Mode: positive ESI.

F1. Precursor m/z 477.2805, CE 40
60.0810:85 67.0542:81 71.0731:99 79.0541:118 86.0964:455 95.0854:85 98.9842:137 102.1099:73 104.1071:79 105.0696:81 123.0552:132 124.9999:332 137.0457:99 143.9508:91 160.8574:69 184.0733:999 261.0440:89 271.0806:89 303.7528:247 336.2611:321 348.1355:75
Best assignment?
Ion formula C23H43NO7P+; adduct and structure open. Likely class: Glycerophospholipids. What was isolated is the M+1 isotope of that ion. Estimated probability 0.97. RT 9.2 min.

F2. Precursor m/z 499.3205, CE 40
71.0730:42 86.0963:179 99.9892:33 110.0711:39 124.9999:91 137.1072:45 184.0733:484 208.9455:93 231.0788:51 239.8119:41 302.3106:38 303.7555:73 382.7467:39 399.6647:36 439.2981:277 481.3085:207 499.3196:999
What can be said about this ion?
By mass alone: 137.1072 C8H13N2+, 110.0711 C5H8N3+, 86.0963 C5H12N+. RT 9.2 min.

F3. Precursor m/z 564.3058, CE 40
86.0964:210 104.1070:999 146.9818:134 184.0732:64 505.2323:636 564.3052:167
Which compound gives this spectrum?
Tentatively the lipid LPC 20:5 (C28H48NO7P, [M+Na]+). Estimated probability 0.51. RT 9.1 min.
Fragment ions: m/z 564.3052 C28H48NNaO7P+ precursor | m/z 505.2323 C25H39NaO7P+ (loss of C3H9N) | m/z 146.9818 C2H5NaO4P+ | m/z 104.1070 C5H14NO+ | m/z 86.0964 C5H12N+

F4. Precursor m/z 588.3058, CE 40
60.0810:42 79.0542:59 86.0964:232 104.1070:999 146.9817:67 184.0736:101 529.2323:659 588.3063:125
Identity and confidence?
Tentatively the lipid LPC 22:7 (C30H48NO7P, [M+Na]+). Estimated probability 0.57. RT 9.2 min.
Fragment ions: m/z 588.3063 C30H48NNaO7P+ precursor | m/z 529.2323 C27H39NaO7P+ (loss of C3H9N) | m/z 146.9817 C2H5NaO4P+ | m/z 104.1070 C5H14NO+ | m/z 86.0964 C5H12N+ | m/z 79.0542 C6H7+ | m/z 60.0810 C3H10N+

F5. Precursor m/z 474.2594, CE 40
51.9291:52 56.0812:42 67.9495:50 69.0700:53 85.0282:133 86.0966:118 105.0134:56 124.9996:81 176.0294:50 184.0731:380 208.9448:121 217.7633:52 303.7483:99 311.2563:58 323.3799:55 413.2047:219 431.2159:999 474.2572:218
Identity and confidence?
Tentatively the lipid LPE 16:1 (C21H42NO7P, [M+Na]+). This ion alone may not settle the call. Estimated probability 0.53. RT 9.3 min.
Fragment ions: m/z 474.2572 C21H42NNaO7P+ precursor | m/z 431.2159 C19H37NaO7P+ (loss of C2H5N) | m/z 413.2047 C19H35NaO6P+ (loss of C2H7NO) | m/z 311.2563 C17H36NaO3+ | m/z 86.0966 C5H12N+ | m/z 85.0282 C4H5O2+ | m/z 69.0700 C5H9+

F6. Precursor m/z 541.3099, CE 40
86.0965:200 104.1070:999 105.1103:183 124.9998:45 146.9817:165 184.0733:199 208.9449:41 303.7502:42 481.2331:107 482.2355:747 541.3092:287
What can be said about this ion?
Probably LPC 18:3, C26H48NO7P, as [M+Na]+. What was isolated is the M+1 isotope of that ion. Estimated probability 0.81. RT 9.2 min.

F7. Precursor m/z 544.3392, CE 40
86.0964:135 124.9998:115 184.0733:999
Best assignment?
Tentatively the lipid LPC 20:4 (C28H50NO7P, [M+H]+). Estimated probability 0.53. RT 9.3 min.
Fragment ions: m/z 124.9998 C2H6O4P+ | m/z 86.0964 C5H12N+

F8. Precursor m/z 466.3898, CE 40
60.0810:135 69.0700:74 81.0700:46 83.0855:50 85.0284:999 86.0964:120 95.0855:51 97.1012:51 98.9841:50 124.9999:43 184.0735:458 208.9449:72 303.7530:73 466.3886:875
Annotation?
By mass alone: 97.1012 C7H13+, 95.0855 C7H11+, 86.0964 C5H12N+, 85.0284 C4H5O2+, 83.0855 C6H11+, 69.0700 C5H9+, 60.0810 C3H10N+. RT 9.1 min.

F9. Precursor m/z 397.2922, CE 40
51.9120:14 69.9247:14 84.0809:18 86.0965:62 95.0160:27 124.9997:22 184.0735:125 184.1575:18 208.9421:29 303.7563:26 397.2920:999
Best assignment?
By mass alone: 86.0965 C5H12N+, 84.0809 C5H10N+. RT 9.2 min.

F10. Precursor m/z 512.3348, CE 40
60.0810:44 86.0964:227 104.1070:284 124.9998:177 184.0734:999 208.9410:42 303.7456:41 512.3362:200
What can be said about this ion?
Tentatively the lipid LPC 16:0;O (C24H50NO8P, [M+H]+). Estimated probability 0.96. RT 9.2 min.
Fragment ions: m/z 512.3362 C24H51NO8P+ precursor | m/z 124.9998 C2H6O4P+ | m/z 104.1070 C5H14NO+ | m/z 86.0964 C5H12N+ | m/z 60.0810 C3H10N+

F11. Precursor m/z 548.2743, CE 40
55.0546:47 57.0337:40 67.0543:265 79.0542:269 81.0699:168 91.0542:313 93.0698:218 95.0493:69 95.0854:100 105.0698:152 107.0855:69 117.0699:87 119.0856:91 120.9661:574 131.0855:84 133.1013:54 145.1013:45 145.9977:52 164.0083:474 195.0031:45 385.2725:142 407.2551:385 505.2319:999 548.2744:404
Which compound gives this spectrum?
Tentatively the lipid LPE 22:6 (C27H44NO7P, [M+Na]+). Estimated probability 0.60. RT 9.3 min.
Fragment ions: m/z 548.2744 C27H44NNaO7P+ precursor | m/z 505.2319 C25H39NaO7P+ (loss of C2H5N) | m/z 407.2551 C25H36NaO3+ | m/z 195.0031 C3H9NaO6P+ | m/z 164.0083 C2H8NNaO4P+ | m/z 145.9977 C2H6NNaO3P+ | m/z 145.1013 C11H13+ | m/z 133.1013 C10H13+ | m/z 131.0855 C10H11+ | m/z 119.0856 C9H11+ | m/z 117.0699 C9H9+ | m/z 107.0855 C8H11+ | m/z 105.0698 C8H9+ | m/z 95.0854 C7H11+ | m/z 95.0493 C6H7O+ | m/z 93.0698 C7H9+ | m/z 91.0542 C7H7+ | m/z 81.0699 C6H9+ | m/z 79.0542 C6H7+ | m/z 67.0543 C5H7+ | m/z 57.0337 C3H5O+ | m/z 55.0546 C4H7+

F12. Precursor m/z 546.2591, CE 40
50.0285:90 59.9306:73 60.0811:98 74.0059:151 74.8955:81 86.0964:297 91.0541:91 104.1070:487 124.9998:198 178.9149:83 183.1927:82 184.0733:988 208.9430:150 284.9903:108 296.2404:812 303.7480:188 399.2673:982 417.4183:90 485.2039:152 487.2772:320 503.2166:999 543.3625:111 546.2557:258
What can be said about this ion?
By mass alone: 104.1070 C5H14NO+, 91.0541 C7H7+, 86.0964 C5H12N+, 60.0811 C3H10N+. RT 9.2 min.

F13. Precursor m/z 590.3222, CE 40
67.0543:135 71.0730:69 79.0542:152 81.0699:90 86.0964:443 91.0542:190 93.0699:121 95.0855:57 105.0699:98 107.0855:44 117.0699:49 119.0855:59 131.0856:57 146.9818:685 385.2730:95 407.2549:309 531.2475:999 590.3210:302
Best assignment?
Tentatively the lipid LPC 22:6 (C30H50NO7P, [M+Na]+). Estimated probability 0.60. RT 9.2 min.
Fragment ions: m/z 590.3210 C30H50NNaO7P+ precursor | m/z 531.2475 C27H41NaO7P+ (loss of C3H9N) | m/z 385.2730 C25H37O3+ | m/z 146.9818 C2H5NaO4P+ | m/z 131.0856 C10H11+ | m/z 119.0855 C9H11+ | m/z 117.0699 C9H9+ | m/z 107.0855 C8H11+ | m/z 105.0699 C8H9+ | m/z 95.0855 C7H11+ | m/z 93.0699 C7H9+ | m/z 91.0542 C7H7+ | m/z 86.0964 C5H12N+ | m/z 81.0699 C6H9+ | m/z 79.0542 C6H7+ | m/z 67.0543 C5H7+

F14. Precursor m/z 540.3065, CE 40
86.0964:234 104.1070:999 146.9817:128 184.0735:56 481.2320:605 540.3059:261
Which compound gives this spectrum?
Ion C26H48NNaO7P+, likely [M+Na]+ of C26H48NO7P; structure open. Likely class: Glycerophospholipids. Estimated probability 0.97. RT 9.2 min.
Fragment ions: m/z 540.3059 C26H48NNaO7P+ precursor | m/z 481.2320 C23H39NaO7P+ (loss of C3H9N) | m/z 146.9817 C2H5NaO4P+ | m/z 104.1070 C5H14NO+ | m/z 86.0964 C5H12N+

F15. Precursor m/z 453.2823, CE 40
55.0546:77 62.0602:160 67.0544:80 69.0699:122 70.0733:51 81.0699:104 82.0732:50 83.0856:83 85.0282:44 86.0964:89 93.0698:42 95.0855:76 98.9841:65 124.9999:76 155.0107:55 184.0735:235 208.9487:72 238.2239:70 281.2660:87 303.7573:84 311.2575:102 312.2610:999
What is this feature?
Ion formula probably C21H43NO7P+. What was isolated is the M+1 isotope of that ion. RT 9.2 min.

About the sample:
Species: Homo sapiens
Acquired on: Thermo Q Exactive HF-X Orbitrap
Run details: method: reversed phase C18, positive mode; material: monocytes (cultured cells); treatment: beta-glucan; sample source: Cultured cells; chromatography: Reversed phase; ACQUITY UPLC BEH C18 (100 x 2.1mm,1.7um)
Project: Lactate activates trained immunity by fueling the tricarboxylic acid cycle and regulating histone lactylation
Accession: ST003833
